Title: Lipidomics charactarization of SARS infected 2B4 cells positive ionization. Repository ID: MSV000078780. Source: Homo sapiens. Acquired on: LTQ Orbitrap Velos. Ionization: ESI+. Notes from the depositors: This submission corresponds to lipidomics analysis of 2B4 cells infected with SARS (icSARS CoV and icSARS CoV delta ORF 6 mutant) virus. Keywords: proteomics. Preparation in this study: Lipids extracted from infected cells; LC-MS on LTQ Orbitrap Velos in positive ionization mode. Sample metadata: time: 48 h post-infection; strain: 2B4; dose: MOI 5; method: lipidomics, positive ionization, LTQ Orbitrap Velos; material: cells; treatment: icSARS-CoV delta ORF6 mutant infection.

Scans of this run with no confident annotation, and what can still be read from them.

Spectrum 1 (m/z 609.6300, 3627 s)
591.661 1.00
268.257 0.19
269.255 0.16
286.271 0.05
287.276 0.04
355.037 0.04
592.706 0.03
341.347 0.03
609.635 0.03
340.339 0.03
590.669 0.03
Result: Likely inorganic or metal-containing ion. Estimated probability 0.80.

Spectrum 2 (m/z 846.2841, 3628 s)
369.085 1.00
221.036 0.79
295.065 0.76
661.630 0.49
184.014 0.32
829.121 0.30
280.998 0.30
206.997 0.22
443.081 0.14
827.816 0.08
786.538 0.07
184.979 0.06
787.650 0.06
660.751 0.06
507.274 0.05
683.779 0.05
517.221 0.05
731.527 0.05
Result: Likely siloxane background ion. A better scan would help confirm this. Estimated probability 0.93.

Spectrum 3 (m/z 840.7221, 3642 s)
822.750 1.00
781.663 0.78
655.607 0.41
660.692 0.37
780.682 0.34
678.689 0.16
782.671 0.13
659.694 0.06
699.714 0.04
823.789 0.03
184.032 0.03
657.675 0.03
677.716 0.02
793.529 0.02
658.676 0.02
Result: Ion formula probably C50H98NO8+. Much of the strong signal is not assigned to this ion.

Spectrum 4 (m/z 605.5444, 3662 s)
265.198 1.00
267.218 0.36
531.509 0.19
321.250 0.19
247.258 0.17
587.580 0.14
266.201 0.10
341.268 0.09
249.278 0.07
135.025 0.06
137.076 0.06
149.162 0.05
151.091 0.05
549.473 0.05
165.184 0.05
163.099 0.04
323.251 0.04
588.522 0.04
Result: The ion is C39H73O4+. A better scan would help confirm this.

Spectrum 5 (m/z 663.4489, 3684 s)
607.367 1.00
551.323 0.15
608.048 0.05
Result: The ion is C42H64O4P+. A better scan would help confirm this. Much of the strong signal is not assigned to this ion.

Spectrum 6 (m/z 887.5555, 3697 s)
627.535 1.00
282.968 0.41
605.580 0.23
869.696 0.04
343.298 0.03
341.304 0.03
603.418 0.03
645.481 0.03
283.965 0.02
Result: Ion formula probably C47H84O13P+. A better scan would help confirm this.

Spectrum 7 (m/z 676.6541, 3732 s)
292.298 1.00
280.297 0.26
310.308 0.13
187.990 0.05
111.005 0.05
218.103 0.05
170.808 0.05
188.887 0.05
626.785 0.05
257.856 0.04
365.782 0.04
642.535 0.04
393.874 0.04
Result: Tentative formulas, best first: C44H86NO3+ (score 0.76, explains 47%). If C44H86NO3+: fragments: 310.308 C20H40NO+, 292.298 C20H38N+, 280.297 C19H38N+. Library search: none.

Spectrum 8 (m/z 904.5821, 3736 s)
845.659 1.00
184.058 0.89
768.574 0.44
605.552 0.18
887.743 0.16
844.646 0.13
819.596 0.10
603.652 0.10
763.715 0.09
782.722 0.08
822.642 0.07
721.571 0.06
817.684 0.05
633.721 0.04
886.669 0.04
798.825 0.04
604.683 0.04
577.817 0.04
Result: Ion formula probably C45H88NNaO13P+. Another ion of the same compound would help confirm this.

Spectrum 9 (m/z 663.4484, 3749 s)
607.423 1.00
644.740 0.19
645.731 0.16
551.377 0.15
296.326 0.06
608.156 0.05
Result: [M+H]+ of C42H63O4P, probably Tris(2,4-di-tert-butylphenyl)phosphate, CC(C)(C)c1ccc(OP(=O)(Oc2ccc(C(C)(C)C)cc2C(C)(C)C)Oc2ccc(C(C)(C)C)cc2C(C)(C)C)c(C(C)(C)C)c1. A better scan would help confirm this. Estimated probability 0.74.
Structure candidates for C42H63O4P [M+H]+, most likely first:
Tris(2,4-di-tert-butylphenyl)phosphate, CC(C)(C)c1ccc(OP(=O)(Oc2ccc(C(C)(C)C)cc2C(C)(C)C)Oc2ccc(C(C)(C)C)cc2C(C)(C)C)c(C(C)(C)C)c1 74%
tris(3,5-ditert-butylphenyl) phosphate, CC(C)(C)c1cc(OP(=O)(Oc2cc(C(C)(C)C)cc(C(C)(C)C)c2)Oc2cc(C(C)(C)C)cc(C(C)(C)C)c2)cc(C(C)(C)C)c1 4%
other 22%
Peak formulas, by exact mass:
607.423 C39H60O3P+ (loss of C3H4O)

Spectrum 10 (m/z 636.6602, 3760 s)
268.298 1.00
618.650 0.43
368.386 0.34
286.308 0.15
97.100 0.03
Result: Tentatively N-[(2S,3R)-3-hydroxyoctadecan-2-yl]tetracosanamide, CCCCCCCCCCCCCCCCCCCCCCCC(=O)NC(C)C(O)CCCCCCCCCCCCCCC or a related isomer (C42H85NO2, [M+H]+). Estimated probability 0.53.
Structure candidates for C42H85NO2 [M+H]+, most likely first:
N-[(2S,3R)-3-hydroxyoctadecan-2-yl]tetracosanamide, CCCCCCCCCCCCCCCCCCCCCCCC(=O)NC(C)C(O)CCCCCCCCCCCCCCC 53%
N-(1-hydroxyoctadecan-2-yl)tetracosanamide, CCCCCCCCCCCCCCCCCCCCCCCC(=O)NC(CO)CCCCCCCCCCCCCCCC 5%
other 42%
Peak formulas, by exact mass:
268.298 C18H38N+
286.308 C18H40NO+
368.386 C24H50NO+
618.650 C42H84NO+ (loss of H2O)

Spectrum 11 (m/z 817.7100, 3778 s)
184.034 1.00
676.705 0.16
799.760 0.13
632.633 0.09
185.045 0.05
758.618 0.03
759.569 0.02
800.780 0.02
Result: Ion formula probably C47H98N2O6P+. A better scan would help confirm this. Much of the strong signal is not assigned to this ion.

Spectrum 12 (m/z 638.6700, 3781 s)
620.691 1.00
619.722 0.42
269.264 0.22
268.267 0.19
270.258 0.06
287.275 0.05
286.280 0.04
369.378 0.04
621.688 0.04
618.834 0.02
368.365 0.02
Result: Likely inorganic or metal-containing ion. A better scan would help confirm this. Estimated probability 0.78.

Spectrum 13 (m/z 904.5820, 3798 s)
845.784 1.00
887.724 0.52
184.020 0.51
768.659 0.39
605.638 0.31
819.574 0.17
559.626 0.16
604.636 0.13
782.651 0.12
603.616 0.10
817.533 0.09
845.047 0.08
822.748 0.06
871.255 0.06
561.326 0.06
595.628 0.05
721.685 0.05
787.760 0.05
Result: Ion formula probably C47H87NO13P+. A better scan would help confirm this. Much of the strong signal is not assigned to this ion.

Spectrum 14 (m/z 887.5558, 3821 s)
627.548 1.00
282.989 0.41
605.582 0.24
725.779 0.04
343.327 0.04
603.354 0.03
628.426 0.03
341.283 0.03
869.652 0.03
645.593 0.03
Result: Ion formula probably C47H84O13P+. A better scan would help confirm this.

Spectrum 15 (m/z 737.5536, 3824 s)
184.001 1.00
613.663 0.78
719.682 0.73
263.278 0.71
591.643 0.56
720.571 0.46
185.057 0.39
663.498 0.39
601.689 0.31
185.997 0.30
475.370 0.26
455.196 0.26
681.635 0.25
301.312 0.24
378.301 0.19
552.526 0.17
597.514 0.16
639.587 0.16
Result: Ion formula probably C42H78N2O6P+. A better scan would help confirm this.

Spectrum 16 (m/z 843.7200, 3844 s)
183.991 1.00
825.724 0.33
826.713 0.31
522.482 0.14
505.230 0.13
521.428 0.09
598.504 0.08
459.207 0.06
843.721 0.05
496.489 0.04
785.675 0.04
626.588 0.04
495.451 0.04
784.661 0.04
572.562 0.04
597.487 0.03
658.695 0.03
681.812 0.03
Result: Ion formula probably C53H96NO6+. What was isolated is the M+1 isotope of that ion.

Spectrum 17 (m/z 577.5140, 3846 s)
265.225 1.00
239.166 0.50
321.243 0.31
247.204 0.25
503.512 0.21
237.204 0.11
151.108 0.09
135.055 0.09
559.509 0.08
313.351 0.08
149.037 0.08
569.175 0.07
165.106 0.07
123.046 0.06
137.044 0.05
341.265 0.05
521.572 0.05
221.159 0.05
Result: The ion is C37H69O4+. A better scan would help confirm this.

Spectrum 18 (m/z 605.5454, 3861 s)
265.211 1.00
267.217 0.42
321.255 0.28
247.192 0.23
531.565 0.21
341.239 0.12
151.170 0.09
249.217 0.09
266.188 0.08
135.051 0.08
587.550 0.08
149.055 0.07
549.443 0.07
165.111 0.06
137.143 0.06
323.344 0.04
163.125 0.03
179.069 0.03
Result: The ion is C39H73O4+. A better scan would help confirm this.

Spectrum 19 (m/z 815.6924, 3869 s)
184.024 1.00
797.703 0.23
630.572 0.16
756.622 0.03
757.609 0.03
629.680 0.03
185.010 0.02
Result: Ion formula probably C47H96N2O6P+. A better scan would help confirm this. Estimated probability 0.73.

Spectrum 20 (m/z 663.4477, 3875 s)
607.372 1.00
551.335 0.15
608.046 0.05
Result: The ion is C42H64O4P+. A better scan would help confirm this. Much of the strong signal is not assigned to this ion.

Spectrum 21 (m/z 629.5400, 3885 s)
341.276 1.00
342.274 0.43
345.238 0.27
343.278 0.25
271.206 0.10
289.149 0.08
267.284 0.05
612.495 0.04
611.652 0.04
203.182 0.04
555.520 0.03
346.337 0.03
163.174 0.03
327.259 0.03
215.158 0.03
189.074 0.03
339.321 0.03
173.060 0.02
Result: Tentative formulas, best first: C36H73N2O6+ (score 0.13, explains 39%). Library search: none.

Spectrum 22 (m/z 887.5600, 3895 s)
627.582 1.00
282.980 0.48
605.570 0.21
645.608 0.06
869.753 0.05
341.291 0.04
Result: A weak lead: PI 38:4, C47H83O13P, [M+H]+. A better scan would help confirm this. Estimated probability 0.56.
Peak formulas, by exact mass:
627.582 C46H75+

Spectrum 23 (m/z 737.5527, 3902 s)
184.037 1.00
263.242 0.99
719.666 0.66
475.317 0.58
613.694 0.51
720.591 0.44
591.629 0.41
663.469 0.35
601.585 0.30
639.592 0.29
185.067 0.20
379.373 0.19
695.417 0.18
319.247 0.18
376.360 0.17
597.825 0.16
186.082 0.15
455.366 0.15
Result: Ion formula probably C42H78N2O6P+. A better scan would help confirm this.

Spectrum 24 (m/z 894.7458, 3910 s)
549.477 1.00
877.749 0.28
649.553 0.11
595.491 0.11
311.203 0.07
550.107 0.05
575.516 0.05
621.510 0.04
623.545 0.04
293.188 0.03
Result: The ion is C57H100NO6+.

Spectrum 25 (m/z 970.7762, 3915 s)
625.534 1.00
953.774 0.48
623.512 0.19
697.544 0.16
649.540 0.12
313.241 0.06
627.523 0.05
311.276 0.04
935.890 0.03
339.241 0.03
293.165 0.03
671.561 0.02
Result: Ion formula probably C63H104NO6+. Estimated probability 0.85.
Peak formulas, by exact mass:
623.512 C45H67O+
625.534 C38H73O6+
649.540 C43H71NO3+•
953.774 C63H103NO5+•
